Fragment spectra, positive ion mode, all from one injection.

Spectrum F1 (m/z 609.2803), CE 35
- LARGE (> 25 %): 397.221, 448.177 [C26H26NO6+]
- SMALL (≤ 25 %): 398.212 [C27H28NO2+], 577.245, 449.229, 195.088 [C7H15O6+], 436.140 [C24H22NO7+], 365.221 [C23H29N2O2+], 368.213, 236.139, 395.288, 578.326, 366.240, 224.155, 592.246, 174.054, 336.216, 434.214, 369.311, 591.325, 437.235
What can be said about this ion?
[M+H]+ of C33H40N2O9; probably Reserpine, COC(=O)C1C2CC3c4[nH]c5cc(OC)ccc5c4CCN3CC2CC(OC(=O)c2cc(OC)c(OC)c(OC)c2)C1OC or a near isomer. A better scan would help confirm this. Confidence 0.79. Elutes at 2645 s.
Possible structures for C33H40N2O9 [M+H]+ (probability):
Reserpine, COC(=O)C1C2CC3c4[nH]c5cc(OC)ccc5c4CCN3CC2CC(OC(=O)c2cc(OC)c(OC)c(OC)c2)C1OC, p=0.40
Methoserpidine, COC(=O)C1C2CC3c4[nH]c5ccc(OC)cc5c4CCN3CC2CC(OC(=O)c2cc(OC)c(OC)c(OC)c2)C1OC, p=0.13
COC(=O)C1=C(OC)C(OC(=O)c2cc(OC)c(OC)c(OC)c2)CC2CN3CCC4c5ccc(OC)cc5NC4C3CC12, p=0.04
other, p=0.43

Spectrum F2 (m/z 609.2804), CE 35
- LARGE (> 25 %): 397.232 [C20H33N2O6+], 448.251
- SMALL (≤ 25 %): 398.268 [C25H36NO3+], 577.247, 449.206 [C26H29N2O5+], 195.140 [C12H19O2+], 436.157 [C21H26NO9+], 365.212 [C24H29O3+], 368.133 [C17H22NO8+], 236.203 [C15H26NO+], 578.359, 395.212 [C27H27N2O+], 366.234, 592.175, 224.049, 591.252, 174.168, 434.166, 437.268, 336.306, 192.141
What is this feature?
Tentatively Reserpine, COC(=O)C1C2CC3c4[nH]c5cc(OC)ccc5c4CCN3CC2CC(OC(=O)c2cc(OC)c(OC)c(OC)c2)C1OC (C33H40N2O9, [M+H]+). A better scan would help confirm this. Confidence 0.56. Elutes at 2647 s.
Possible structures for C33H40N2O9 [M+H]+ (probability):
Reserpine, COC(=O)C1C2CC3c4[nH]c5cc(OC)ccc5c4CCN3CC2CC(OC(=O)c2cc(OC)c(OC)c(OC)c2)C1OC, p=0.56
Methoserpidine, COC(=O)C1C2CC3c4[nH]c5ccc(OC)cc5c4CCN3CC2CC(OC(=O)c2cc(OC)c(OC)c(OC)c2)C1OC, p=0.04
other, p=0.40

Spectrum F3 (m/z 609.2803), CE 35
- LARGE (> 25 %): 397.202 [C24H29O5+], 448.229
- SMALL (≤ 25 %): 398.242, 577.291, 195.056 [C12H7N2O+], 449.314, 365.237, 436.223, 368.198, 236.193, 578.350, 395.368, 366.333, 434.275, 224.140, 174.094, 592.216, 591.160, 437.174, 196.155, 369.262, 413.150
Identity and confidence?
[M+H]+ of C33H40N2O9; a weak lead is Methoserpidine, COC(=O)C1C2CC3c4[nH]c5ccc(OC)cc5c4CCN3CC2CC(OC(=O)c2cc(OC)c(OC)c(OC)c2)C1OC or something close to it. A better scan would help confirm this. Confidence 0.51. Elutes at 2652 s.
Possible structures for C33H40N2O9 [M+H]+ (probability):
Reserpine, COC(=O)C1C2CC3c4[nH]c5cc(OC)ccc5c4CCN3CC2CC(OC(=O)c2cc(OC)c(OC)c(OC)c2)C1OC, p=0.30
Methoserpidine, COC(=O)C1C2CC3c4[nH]c5ccc(OC)cc5c4CCN3CC2CC(OC(=O)c2cc(OC)c(OC)c(OC)c2)C1OC, p=0.17
other, p=0.53

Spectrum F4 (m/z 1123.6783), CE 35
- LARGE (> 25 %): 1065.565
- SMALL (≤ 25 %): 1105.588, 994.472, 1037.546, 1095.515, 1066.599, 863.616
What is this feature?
Ion formula probably C60H92N8NaO11+. A better scan would help confirm this. Much of the strong signal is not assigned to this ion. Elutes at 2658 s.

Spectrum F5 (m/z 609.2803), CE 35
- LARGE (> 25 %): 397.227 [C27H29N2O+], 448.158 [C22H26NO9+]
- SMALL (≤ 25 %): 577.280, 398.289, 449.232, 195.035, 365.174, 436.198 [C22H30NO8+], 368.173, 236.136, 578.271, 395.227, 366.254, 174.150, 434.145, 591.258, 224.158, 592.297, 437.293, 369.216, 192.093
Identity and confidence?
Tentatively Reserpine, COC(=O)C1C2CC3c4[nH]c5cc(OC)ccc5c4CCN3CC2CC(OC(=O)c2cc(OC)c(OC)c(OC)c2)C1OC (C33H40N2O9, [M+H]+). A better scan would help confirm this. Confidence 0.57. Elutes at 2641 s.
Possible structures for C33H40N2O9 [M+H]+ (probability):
Reserpine, COC(=O)C1C2CC3c4[nH]c5cc(OC)ccc5c4CCN3CC2CC(OC(=O)c2cc(OC)c(OC)c(OC)c2)C1OC, p=0.57
Methoserpidine, COC(=O)C1C2CC3c4[nH]c5ccc(OC)cc5c4CCN3CC2CC(OC(=O)c2cc(OC)c(OC)c(OC)c2)C1OC, p=0.06
other, p=0.37

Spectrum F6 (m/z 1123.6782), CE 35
- LARGE (> 25 %): 1065.597 [C56H82N8NaO11+]
- SMALL (≤ 25 %): 1105.599, 994.557, 1037.554, 863.371, 1095.621, 1066.711
What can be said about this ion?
C60H92N8NaO11+; most likely C60H92N8O11 as [M+Na]+. No structure assigned. A better scan would help confirm this. Confidence 0.81. Elutes at 2641 s.
Possible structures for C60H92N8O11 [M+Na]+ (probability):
Aureobasidin A, CCC(C)C1NC(=O)C2CCCN2C(=O)C(Cc2ccccc2)N(C)C(=O)C(Cc2ccccc2)NC(=O)C(C(C)C)N(C)C(=O)C(C(C)CC)OC(=O)C(C(C)(C)O)N(C)C(=O)C(CC(C)C)NC(=O)C(C(C)C)N(C)C1=O, p=0.29
other, p=0.71

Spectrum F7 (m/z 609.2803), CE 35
- LARGE (> 25 %): 397.266, 448.178 [C26H26NO6+]
- SMALL (≤ 25 %): 577.259 [C32H37N2O8+], 449.285, 398.272, 195.048 [C6H11O7+], 365.206 [C19H29N2O5+], 436.242, 368.134 [C17H22NO8+], 236.087, 578.342, 395.234, 366.258, 592.217, 437.198, 434.158, 174.088, 591.310, 224.110, 413.285, 369.228, 336.255, 196.179
Identity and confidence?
[M+H]+ of C33H40N2O9; a weak lead is Methoserpidine, COC(=O)C1C2CC3c4[nH]c5ccc(OC)cc5c4CCN3CC2CC(OC(=O)c2cc(OC)c(OC)c(OC)c2)C1OC or something close to it. A better scan would help confirm this. Confidence 0.51. Elutes at 2642 s.
Possible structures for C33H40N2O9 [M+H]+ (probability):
Reserpine, COC(=O)C1C2CC3c4[nH]c5cc(OC)ccc5c4CCN3CC2CC(OC(=O)c2cc(OC)c(OC)c(OC)c2)C1OC, p=0.30
Methoserpidine, COC(=O)C1C2CC3c4[nH]c5ccc(OC)cc5c4CCN3CC2CC(OC(=O)c2cc(OC)c(OC)c(OC)c2)C1OC, p=0.17
other, p=0.53

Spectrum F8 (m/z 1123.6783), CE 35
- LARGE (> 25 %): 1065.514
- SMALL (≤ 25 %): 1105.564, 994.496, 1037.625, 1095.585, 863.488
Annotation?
Ion formula probably C60H92N8NaO11+. A better scan would help confirm this. Much of the strong signal is not assigned to this ion. Elutes at 2650 s.

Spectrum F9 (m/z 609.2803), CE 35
- LARGE (> 25 %): 397.192, 448.180
- SMALL (≤ 25 %): 449.267, 398.356, 577.293, 195.059 [C5H11N2O6+], 436.188, 365.240, 368.171 [C18H26NO7+], 236.169, 578.369, 395.185, 366.312, 434.217, 224.157, 591.395, 336.125, 174.180, 592.272, 348.278, 437.266
Annotation?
Tentatively Reserpine, COC(=O)C1C2CC3c4[nH]c5cc(OC)ccc5c4CCN3CC2CC(OC(=O)c2cc(OC)c(OC)c(OC)c2)C1OC (C33H40N2O9, [M+H]+). A better scan would help confirm this. Confidence 0.50. Elutes at 2644 s.
Possible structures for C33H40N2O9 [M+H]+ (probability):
Reserpine, COC(=O)C1C2CC3c4[nH]c5cc(OC)ccc5c4CCN3CC2CC(OC(=O)c2cc(OC)c(OC)c(OC)c2)C1OC, p=0.50
Methoserpidine, COC(=O)C1C2CC3c4[nH]c5ccc(OC)cc5c4CCN3CC2CC(OC(=O)c2cc(OC)c(OC)c(OC)c2)C1OC, p=0.10
other, p=0.40

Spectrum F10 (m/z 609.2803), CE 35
- LARGE (> 25 %): 397.245, 448.208
- SMALL (≤ 25 %): 398.245, 449.233 [C28H33O5+], 577.290, 195.090 [C13H11N2+], 436.117, 365.226, 368.206 [C19H30NO6+], 578.255, 236.142 [C17H18N+], 395.228, 366.264, 592.214, 174.104, 437.182, 591.137, 336.281, 224.178, 369.161, 434.235
Identity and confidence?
Ion formula probably C33H41N2O9+. A better scan would help confirm this. Confidence 0.72. Elutes at 2648 s.

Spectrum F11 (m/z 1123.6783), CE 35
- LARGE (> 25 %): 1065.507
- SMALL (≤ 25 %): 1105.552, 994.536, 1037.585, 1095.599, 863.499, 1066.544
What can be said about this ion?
Ion formula probably C60H92N8NaO11+. A better scan would help confirm this. Much of the strong signal is not assigned to this ion. Elutes at 2655 s.

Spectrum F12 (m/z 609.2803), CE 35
- LARGE (> 25 %): 397.246, 448.233 [C24H34NO7+]
- SMALL (≤ 25 %): 577.215, 449.255, 398.275, 195.070, 436.107, 365.220, 368.211, 236.116, 578.257, 395.242, 366.245, 174.105, 434.301, 592.252, 369.317, 437.170, 348.096, 591.243, 196.091, 336.260
What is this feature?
Tentatively Reserpine, COC(=O)C1C2CC3c4[nH]c5cc(OC)ccc5c4CCN3CC2CC(OC(=O)c2cc(OC)c(OC)c(OC)c2)C1OC (C33H40N2O9, [M+H]+). A better scan would help confirm this. Confidence 0.51. Elutes at 2653 s.
Possible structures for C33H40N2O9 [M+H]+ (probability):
Reserpine, COC(=O)C1C2CC3c4[nH]c5cc(OC)ccc5c4CCN3CC2CC(OC(=O)c2cc(OC)c(OC)c(OC)c2)C1OC, p=0.51
Methoserpidine, COC(=O)C1C2CC3c4[nH]c5ccc(OC)cc5c4CCN3CC2CC(OC(=O)c2cc(OC)c(OC)c(OC)c2)C1OC, p=0.21
other, p=0.28

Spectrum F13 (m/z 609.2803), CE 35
- LARGE (> 25 %): 397.219, 448.265
- SMALL (≤ 25 %): 398.247 [C28H32NO+], 577.293, 449.253, 195.114 [C10H15N2O2+], 436.041, 365.214, 368.195, 395.285, 236.223, 578.230, 366.265, 437.216, 592.222, 174.121, 348.220, 591.180, 434.140, 224.129, 369.236, 413.231, 192.182, 380.264
What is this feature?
Ion formula probably C33H41N2O9+. Confidence 0.52. Elutes at 2655 s.

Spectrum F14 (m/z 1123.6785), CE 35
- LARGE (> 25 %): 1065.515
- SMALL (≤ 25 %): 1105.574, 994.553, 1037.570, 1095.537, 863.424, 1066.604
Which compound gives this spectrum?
Ion formula probably C60H92N8NaO11+. A better scan would help confirm this. Much of the strong signal is not assigned to this ion. Elutes at 2654 s.

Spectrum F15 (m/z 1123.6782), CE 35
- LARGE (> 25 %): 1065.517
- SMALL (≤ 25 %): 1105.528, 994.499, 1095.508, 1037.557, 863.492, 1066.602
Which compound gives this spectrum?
Ion formula probably C60H92N8NaO11+. A better scan would help confirm this. Much of the strong signal is not assigned to this ion. Elutes at 2644 s.

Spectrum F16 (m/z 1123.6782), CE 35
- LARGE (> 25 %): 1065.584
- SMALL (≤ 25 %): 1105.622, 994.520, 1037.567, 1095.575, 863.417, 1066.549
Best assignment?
Ion formula probably C60H92N8NaO11+. A better scan would help confirm this. Much of the strong signal is not assigned to this ion. Elutes at 2657 s.

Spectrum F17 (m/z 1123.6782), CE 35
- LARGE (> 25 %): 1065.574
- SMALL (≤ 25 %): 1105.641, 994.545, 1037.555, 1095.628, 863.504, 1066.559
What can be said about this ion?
Ion formula probably C60H92N8NaO11+. A better scan would help confirm this. Much of the strong signal is not assigned to this ion. Elutes at 2647 s.

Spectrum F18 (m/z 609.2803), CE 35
- LARGE (> 25 %): 397.208, 448.267
- SMALL (≤ 25 %): 577.248, 398.283 [C29H36N+], 449.371, 195.053, 368.200 [C26H26NO+], 365.222 [C23H29N2O2+], 436.187, 236.121, 578.253, 395.244, 366.290, 434.269 [C28H36NO3+], 174.166, 224.232, 413.201, 591.282, 437.221, 348.182, 336.258, 404.197, 592.339, 369.316
Annotation?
[M+H]+ of C33H40N2O9; a weak lead is Reserpine, COC(=O)C1C2CC3c4[nH]c5cc(OC)ccc5c4CCN3CC2CC(OC(=O)c2cc(OC)c(OC)c(OC)c2)C1OC or something close to it. Confidence 0.64. Elutes at 2650 s.
Possible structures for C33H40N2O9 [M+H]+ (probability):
Reserpine, COC(=O)C1C2CC3c4[nH]c5cc(OC)ccc5c4CCN3CC2CC(OC(=O)c2cc(OC)c(OC)c(OC)c2)C1OC, p=0.32
Methoserpidine, COC(=O)C1C2CC3c4[nH]c5ccc(OC)cc5c4CCN3CC2CC(OC(=O)c2cc(OC)c(OC)c(OC)c2)C1OC, p=0.14
other, p=0.54

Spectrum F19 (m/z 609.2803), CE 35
- LARGE (> 25 %): 397.206, 448.214 [C27H30NO5+]
- SMALL (≤ 25 %): 577.274, 398.275, 449.248, 195.083, 365.235, 436.120, 368.241 [C20H34NO5+], 236.223, 395.263, 578.367, 366.318, 437.134, 174.068, 592.238, 224.122, 434.209, 348.305, 380.209, 336.208, 591.262
Best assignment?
[M+H]+ of C33H40N2O9; a weak lead is Reserpine, COC(=O)C1C2CC3c4[nH]c5cc(OC)ccc5c4CCN3CC2CC(OC(=O)c2cc(OC)c(OC)c(OC)c2)C1OC or something close to it. A better scan would help confirm this. Confidence 0.51. Elutes at 2656 s.
Possible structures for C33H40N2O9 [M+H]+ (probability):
Reserpine, COC(=O)C1C2CC3c4[nH]c5cc(OC)ccc5c4CCN3CC2CC(OC(=O)c2cc(OC)c(OC)c(OC)c2)C1OC, p=0.35
Methoserpidine, COC(=O)C1C2CC3c4[nH]c5ccc(OC)cc5c4CCN3CC2CC(OC(=O)c2cc(OC)c(OC)c(OC)c2)C1OC, p=0.11
other, p=0.54

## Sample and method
Species named by the depositors: Cucurbita maxima
Mass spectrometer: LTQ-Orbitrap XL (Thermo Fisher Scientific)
This injection: organism: Cucurbita maxima; treatment: boiled; isolate: KDRI2022_SE67_CM0001; tissue: fruit
Project: LC-MS analysis of boiled squash
